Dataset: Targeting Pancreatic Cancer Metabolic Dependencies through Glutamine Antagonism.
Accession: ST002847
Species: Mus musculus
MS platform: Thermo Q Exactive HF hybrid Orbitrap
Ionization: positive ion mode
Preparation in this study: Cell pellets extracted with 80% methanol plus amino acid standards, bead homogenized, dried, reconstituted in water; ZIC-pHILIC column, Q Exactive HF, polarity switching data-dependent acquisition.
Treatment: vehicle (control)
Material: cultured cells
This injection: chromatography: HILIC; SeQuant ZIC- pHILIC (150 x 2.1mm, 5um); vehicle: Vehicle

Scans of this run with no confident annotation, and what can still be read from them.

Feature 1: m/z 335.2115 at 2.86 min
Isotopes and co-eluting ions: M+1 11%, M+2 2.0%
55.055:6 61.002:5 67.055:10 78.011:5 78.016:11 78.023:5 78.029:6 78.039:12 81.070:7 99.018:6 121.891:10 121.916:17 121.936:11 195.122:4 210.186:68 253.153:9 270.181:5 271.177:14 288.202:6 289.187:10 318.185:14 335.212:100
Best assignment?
Tentative formulas, best first: C22H27N2O+ 0.77; C14H31N4O3S+ 0.08. Top candidate: [M+H]+ of C22H26N2O. If C22H27N2O+: fragment formulas: 81.070 C6H9+, 67.055 C5H7+, 55.055 C4H7+.

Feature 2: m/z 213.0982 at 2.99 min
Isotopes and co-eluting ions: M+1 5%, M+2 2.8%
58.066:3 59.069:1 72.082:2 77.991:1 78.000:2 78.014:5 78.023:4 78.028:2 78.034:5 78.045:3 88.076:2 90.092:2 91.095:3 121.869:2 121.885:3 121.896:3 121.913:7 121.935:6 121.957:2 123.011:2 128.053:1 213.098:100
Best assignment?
Ion formula C7H18NO4S+; adduct and structure open. What was isolated is the M+1 isotope of that ion.

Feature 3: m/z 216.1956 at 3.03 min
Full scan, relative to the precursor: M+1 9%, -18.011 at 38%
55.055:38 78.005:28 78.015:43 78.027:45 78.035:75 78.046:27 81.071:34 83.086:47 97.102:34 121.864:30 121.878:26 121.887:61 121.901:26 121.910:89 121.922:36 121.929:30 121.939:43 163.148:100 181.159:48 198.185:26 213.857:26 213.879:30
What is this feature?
Ion formula probably C12H26NO2+. Some main peaks are unassigned, so the spectrum may be mixed.
